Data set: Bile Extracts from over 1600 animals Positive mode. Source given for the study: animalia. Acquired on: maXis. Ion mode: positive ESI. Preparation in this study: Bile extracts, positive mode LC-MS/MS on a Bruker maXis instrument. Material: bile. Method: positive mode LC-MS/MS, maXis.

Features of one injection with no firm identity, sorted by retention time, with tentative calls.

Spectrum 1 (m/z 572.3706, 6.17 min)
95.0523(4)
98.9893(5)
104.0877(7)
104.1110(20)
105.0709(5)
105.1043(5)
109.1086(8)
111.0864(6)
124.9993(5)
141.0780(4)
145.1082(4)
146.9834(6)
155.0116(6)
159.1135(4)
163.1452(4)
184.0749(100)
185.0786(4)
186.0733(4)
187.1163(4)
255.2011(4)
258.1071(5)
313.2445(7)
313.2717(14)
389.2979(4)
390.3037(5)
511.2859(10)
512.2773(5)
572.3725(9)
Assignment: Ion C30H55NO7P+, likely [M+H]+ of C30H54NO7P; structure open.
Peaks: 105.0709 = C8H9+; 124.9993 = C2H6O4P+; 146.9834 = C4H4O4P+; 313.2717 = C19H37O3+

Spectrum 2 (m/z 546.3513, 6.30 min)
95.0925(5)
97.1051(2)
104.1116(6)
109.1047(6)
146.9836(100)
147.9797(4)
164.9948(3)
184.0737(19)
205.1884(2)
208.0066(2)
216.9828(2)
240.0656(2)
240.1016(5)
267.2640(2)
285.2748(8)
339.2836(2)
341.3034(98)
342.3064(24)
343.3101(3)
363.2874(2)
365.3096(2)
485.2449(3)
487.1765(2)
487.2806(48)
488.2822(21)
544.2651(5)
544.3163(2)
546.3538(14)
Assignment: Probably LPC 18:0, C26H54NO7P, as [M+Na]+.
Peaks: 146.9836 = C4H4O4P+; 341.3034 = C21H41O3+; 487.2806 = C23H45NaO7P+; 546.3538 = precursor

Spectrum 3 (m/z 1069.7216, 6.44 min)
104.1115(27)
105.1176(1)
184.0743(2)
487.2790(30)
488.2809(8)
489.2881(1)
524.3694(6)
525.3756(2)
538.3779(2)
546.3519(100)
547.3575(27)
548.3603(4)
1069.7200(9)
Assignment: Ion formula C52H108N2NaO14P2+; adduct and structure open. Much of the strong signal is not assigned to this ion.

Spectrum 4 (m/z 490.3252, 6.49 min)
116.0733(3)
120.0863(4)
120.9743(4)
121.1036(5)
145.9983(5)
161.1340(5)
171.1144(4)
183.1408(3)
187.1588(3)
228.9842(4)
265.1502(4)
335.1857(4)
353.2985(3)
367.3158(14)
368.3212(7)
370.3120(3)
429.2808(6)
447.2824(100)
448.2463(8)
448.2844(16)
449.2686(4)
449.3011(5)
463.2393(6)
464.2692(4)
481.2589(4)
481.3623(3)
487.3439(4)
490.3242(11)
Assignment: Probably LPE O-18:0, C23H50NO6P, as [M+Na]+. A better scan would help confirm this.
Peaks: 145.9983 = C2H6NNaO3P+; 367.3158 = C21H44NaO3+; 447.2824 = C21H45NaO6P+; 490.3242 = precursor

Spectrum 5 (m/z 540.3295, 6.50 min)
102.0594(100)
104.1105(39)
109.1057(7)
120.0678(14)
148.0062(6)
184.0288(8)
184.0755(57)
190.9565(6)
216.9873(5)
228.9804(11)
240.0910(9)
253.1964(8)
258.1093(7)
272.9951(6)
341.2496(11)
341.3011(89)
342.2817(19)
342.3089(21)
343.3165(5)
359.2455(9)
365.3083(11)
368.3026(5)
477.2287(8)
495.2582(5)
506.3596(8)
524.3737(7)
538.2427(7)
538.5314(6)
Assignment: Best ion formula, uncertain: C25H51NO9P+. Class: Glycerophospholipids.
Structure candidates for C25H50NO9P [M+H]+, most likely first: CCCCCCCCCCCCCCCCCC(=O)OCC(O)COP(=O)(O)OCC(NC)C(=O)O (0.23); CCCCCCCCCCCCCCCCCC(=O)OCC(O)COP(=O)(O)OC(C)C(N)C(=O)O (0.19); CCCCCCCCCCCCCCCCCC(=O)OCC(O)COP(=O)(O)OCC(N)C(=O)OC (0.16); none of these (0.42)
Peaks: 184.0755 = C12H10NO+; 253.1964 = C19H25+; 258.1093 = C8H21NO6P+; 341.2496 = C23H33O2+; 342.2817 = C23H36NO+; 365.3083 = C23H41O3+

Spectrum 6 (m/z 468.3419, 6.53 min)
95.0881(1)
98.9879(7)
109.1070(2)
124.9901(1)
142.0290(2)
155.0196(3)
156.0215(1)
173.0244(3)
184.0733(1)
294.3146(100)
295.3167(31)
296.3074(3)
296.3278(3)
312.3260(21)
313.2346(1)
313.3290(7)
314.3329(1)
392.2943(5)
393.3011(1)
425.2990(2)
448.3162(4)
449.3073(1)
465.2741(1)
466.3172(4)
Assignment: Probably LPE O-18:0, C23H50NO6P, as [M+H]+.
Peaks: 294.3146 = C20H40N+; 312.3260 = C20H42NO+; 392.2943 = C20H43NO4P+

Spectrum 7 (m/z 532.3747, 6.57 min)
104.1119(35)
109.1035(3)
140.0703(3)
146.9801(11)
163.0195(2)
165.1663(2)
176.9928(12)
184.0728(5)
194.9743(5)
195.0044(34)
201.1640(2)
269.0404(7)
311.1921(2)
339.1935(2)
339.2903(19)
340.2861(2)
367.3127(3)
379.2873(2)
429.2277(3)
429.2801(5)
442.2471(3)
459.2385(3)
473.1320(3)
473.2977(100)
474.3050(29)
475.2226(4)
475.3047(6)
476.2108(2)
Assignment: Tentatively the lipid LPC O-18:0 (C26H56NO6P, [M+Na]+).
Peaks: 176.9928 = C3H7NaO5P+; 339.2903 = C21H39O3+; 473.2977 = C23H47NaO6P+

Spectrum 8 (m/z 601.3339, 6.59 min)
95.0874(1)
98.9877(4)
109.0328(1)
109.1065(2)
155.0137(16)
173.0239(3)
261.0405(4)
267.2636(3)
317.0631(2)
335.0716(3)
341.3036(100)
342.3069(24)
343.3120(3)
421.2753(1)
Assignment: Probably LPI 18:0, C27H53O12P, as [M+H]+.
Peaks: 261.0405 = C13H9O6+; 341.3036 = C21H41O3+

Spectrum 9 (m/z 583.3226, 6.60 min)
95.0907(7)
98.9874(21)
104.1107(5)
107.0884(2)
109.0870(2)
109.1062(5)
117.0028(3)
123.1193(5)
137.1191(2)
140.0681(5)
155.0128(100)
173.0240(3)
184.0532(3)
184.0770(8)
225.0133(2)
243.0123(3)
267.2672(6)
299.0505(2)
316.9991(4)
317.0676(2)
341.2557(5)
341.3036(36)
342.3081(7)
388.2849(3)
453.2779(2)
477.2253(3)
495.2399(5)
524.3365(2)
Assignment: Probably LPI 18:0, C27H53O12P, as [M+H-H2O]+.
Peaks: 267.2672 = C18H35O+; 341.3036 = C21H41O3+; 495.2399 = C22H40O10P+

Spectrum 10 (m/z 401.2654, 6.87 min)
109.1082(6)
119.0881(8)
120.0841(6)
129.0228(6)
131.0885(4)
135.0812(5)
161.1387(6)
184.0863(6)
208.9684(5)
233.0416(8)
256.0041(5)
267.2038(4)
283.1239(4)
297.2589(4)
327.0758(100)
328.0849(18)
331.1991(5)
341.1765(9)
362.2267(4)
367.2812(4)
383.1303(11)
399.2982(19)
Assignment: Best ion formula, uncertain: C23H38NaO4+. A better scan would help confirm this. Much of the strong signal is not assigned to this ion.

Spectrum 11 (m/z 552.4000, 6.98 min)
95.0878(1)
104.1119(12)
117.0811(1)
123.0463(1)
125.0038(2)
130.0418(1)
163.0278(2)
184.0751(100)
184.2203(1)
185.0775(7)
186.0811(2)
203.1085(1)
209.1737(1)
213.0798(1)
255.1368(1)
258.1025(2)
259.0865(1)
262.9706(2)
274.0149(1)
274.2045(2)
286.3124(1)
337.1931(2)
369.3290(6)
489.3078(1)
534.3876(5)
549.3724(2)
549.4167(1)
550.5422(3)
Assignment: Ion C28H59NO7P+, likely [M+H]+ of C28H58NO7P; structure open. Class: Glycerophospholipids.
Peaks: 184.0751 = C12H10NO+; 534.3876 = C28H57NO6P+

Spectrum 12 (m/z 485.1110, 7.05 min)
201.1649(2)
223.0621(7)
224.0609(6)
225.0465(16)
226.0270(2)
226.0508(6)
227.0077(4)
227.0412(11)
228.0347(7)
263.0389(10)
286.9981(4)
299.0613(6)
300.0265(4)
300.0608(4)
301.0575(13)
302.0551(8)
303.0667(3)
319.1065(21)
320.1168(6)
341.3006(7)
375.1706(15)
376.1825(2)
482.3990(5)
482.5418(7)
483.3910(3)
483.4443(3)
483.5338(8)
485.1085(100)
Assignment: Ion formula C23H21F3N2NaO3S+; adduct and structure open. This ion alone may not settle the call.
Peaks: 201.1649 = C15H21+; 485.1085 = precursor

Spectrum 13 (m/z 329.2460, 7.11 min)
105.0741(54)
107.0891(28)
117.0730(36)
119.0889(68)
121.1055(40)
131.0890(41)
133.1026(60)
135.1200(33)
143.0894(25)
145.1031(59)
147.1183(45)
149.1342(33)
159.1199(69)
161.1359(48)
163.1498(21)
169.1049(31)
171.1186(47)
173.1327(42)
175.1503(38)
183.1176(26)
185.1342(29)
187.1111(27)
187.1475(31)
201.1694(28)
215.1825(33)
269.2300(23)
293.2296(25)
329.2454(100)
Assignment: Ion formula C22H33O2+; adduct and structure open. A better scan would help confirm this. Much of the strong signal is not assigned to this ion.

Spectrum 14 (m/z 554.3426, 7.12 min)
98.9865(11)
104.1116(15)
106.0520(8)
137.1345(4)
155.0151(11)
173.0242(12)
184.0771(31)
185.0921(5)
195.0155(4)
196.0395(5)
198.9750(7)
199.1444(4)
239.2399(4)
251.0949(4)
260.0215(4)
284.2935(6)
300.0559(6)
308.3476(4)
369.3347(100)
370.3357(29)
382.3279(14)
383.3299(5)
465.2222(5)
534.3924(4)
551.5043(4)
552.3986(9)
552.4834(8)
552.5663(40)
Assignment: Tentatively the lipid LPS 20:0 (C26H52NO9P, [M+H]+).
Peaks: 184.0771 = C12H10NO+; 284.2935 = C18H38NO+; 369.3347 = C23H45O3+

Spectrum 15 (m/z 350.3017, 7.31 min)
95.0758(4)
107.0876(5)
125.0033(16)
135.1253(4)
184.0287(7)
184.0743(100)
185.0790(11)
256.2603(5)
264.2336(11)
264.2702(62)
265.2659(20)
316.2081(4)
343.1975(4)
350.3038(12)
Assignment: Ranked ion formulas (unconfirmed): C22H40NO2+ (44% of fragment height).
